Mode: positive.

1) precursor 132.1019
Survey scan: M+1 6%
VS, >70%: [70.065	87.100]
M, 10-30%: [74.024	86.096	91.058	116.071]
[M+H]+ of C6H13NO2; a weak lead is Leucine, CC(C)CC(N)C(=O)O or something close to it. Confidence 0.55. Retention 904 s. CE 53.
Peaks:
- 70.065 C4H8N+ loss of C2H6O2
- 74.024 C2H4NO2+ loss of C4H10
- 86.096 C5H12N+ loss of CH2O2
- 116.071 C5H10NO2+ loss of CH4
Structure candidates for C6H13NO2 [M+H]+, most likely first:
- Leucine, CC(C)CC(N)C(=O)O: 0.55
- Isoleucine, CCC(C)C(N)C(=O)O: 0.05
- something else: 0.40

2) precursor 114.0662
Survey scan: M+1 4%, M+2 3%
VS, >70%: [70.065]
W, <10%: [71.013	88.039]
Ion formula C4H8N3O+; adduct and structure open. Possibly formed in the source. Retention 910 s. CE 53.

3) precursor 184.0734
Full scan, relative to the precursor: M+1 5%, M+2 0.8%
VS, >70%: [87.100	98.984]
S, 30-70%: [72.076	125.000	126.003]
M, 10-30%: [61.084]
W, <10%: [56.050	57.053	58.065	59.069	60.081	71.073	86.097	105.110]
Ion formula C5H15NO4P+; adduct and structure open. Some main peaks are unassigned, so the spectrum may be mixed. Retention 890 s. CE 53.

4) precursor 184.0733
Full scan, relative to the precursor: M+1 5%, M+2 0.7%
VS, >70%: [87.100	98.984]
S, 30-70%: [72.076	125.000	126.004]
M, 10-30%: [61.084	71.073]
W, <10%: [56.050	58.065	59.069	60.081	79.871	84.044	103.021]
Ion formula C5H15NO4P+; adduct and structure open. Some main peaks are unassigned, so the spectrum may be mixed. Retention 913 s. CE 53.

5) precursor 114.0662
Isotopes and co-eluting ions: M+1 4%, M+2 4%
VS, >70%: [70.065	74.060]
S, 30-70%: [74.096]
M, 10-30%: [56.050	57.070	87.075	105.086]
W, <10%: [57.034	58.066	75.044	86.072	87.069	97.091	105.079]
Ion formula C4H8N3O+; adduct and structure open. This scan alone may not settle the call. Retention 906 s. CE 53.

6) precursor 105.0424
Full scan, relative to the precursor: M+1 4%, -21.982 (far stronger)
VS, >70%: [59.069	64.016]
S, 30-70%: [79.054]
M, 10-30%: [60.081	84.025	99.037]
Ion formula C4H6N2Na+; adduct and structure open. Another ion of the same compound would help confirm this. Retention 907 s. CE 53.

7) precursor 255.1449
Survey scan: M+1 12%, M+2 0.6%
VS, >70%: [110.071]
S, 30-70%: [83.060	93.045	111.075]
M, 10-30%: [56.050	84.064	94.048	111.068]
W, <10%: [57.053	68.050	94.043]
[M+H]+ of C11H18N4O3; a weak lead is valylhistidine, CC(C)C(N)C(=O)NC(Cc1cnc[nH]1)C(=O)O or something close to it. Confidence 0.52. Retention 894 s. CE 53.
Peaks:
- 56.050 C3H6N+
- 68.050 C4H6N+
- 83.060 C4H7N2+
- 93.045 C5H5N2+
- 110.071 C5H8N3+

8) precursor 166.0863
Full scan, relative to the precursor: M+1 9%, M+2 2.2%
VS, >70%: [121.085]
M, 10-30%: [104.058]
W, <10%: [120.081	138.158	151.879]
Ion formula probably C9H12NO2+. Some main peaks are unassigned, so the spectrum may be mixed. Retention 913 s. CE 53.

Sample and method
Organism: Mus musculus
Mass spectrometer: Thermo Q Exactive Orbitrap
Treatment: vehicle (saline)
Time: 4 h after injection
Material: duodenum intestinal content
This injection: sample source: Intestinal content; treatment group: Vehicle; chromatography: HILIC; Merck SeQuant ZIC-HILIC (150 x 2.1 mm, 5 µm)
Study: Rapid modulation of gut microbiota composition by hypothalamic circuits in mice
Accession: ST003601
